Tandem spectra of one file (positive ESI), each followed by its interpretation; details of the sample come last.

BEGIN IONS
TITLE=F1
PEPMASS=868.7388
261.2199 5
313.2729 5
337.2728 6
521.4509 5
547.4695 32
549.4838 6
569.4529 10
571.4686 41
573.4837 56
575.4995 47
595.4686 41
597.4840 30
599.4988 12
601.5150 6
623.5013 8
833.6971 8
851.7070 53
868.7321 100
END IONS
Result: Best ion formula, uncertain: C53H99NNaO6+. Another ion of the same compound would help confirm this. tR 591 s.
Assigned peaks: 868.7321: precursor; 851.7070: C53H96NaO6+ loss of NH3; 623.5013: C39H68NaO4+; 601.5150: C37H70NaO4+; 599.4988: C37H68NaO4+; 597.4840: C37H66NaO4+; 595.4686: C37H64NaO4+; 575.4995: C35H68NaO4+; 573.4837: C35H66NaO4+; 571.4686: C35H64NaO4+; 569.4529: C35H62NaO4+; 549.4838: C33H66NaO4+; 313.2729: C19H37O3+; 261.2199: C16H30NaO+

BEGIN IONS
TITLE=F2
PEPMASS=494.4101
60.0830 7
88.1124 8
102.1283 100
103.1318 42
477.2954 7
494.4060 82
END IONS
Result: Low-mass fragments fit 102.1283 C6H16N+, 88.1124 C5H14N+. Formula: undetermined. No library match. tR 667 s.

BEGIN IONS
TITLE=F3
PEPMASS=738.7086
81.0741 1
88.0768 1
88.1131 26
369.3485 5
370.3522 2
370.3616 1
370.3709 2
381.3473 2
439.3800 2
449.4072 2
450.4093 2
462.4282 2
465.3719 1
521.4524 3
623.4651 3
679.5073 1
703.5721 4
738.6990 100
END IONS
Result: Low-mass fragments fit 88.1131 C5H14N+, 88.0768 C4H10NO+. Tentative formulas, best first: C50H92NO2+ (score 0.33, explains 39%). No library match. tR 658 s.

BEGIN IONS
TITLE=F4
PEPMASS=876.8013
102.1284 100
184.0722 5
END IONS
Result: Best ion formula, uncertain: C55H106NO6+. Class: Glycerolipids. tR 591 s.

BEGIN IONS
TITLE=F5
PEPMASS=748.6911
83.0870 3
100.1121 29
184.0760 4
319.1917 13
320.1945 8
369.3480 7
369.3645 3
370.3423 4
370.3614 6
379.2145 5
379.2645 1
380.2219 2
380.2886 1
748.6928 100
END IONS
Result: Best ion formula, uncertain: C51H90NO2+. tR 642 s.
Assigned peaks: 748.6928: precursor; 379.2645: C26H35O2+; 370.3614: C27H46+•; 184.0760: C12H10NO+

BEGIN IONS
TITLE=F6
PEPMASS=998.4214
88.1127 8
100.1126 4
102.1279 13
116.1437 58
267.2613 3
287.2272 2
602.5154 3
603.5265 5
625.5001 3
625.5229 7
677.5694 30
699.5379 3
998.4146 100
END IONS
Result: Low-mass fragments fit 116.1437 C7H18N+, 102.1279 C6H16N+, 100.1126 C6H14N+, 88.1127 C5H14N+. Formula: undetermined. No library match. tR 625 s.

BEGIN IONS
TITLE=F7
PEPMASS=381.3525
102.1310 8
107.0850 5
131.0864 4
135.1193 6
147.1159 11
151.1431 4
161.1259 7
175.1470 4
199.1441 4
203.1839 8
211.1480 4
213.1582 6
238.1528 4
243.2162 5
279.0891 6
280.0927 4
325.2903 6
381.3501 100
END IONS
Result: Losses from the precursor: C4H8 to 325.2903. Low-mass fragments fit 131.0864 C10H11+, 107.0850 C8H11+. Formula: undetermined. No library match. tR 651 s.

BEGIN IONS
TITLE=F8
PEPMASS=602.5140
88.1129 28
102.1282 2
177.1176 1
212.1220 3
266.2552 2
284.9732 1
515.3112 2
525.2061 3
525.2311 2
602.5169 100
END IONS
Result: Low-mass fragments fit 102.1282 C6H16N+, 88.1129 C5H14N+. Tentative formulas, best first: C38H68NO4+ (score 0.28, explains 38%). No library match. tR 667 s.

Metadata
Run type: pooled QC
Study: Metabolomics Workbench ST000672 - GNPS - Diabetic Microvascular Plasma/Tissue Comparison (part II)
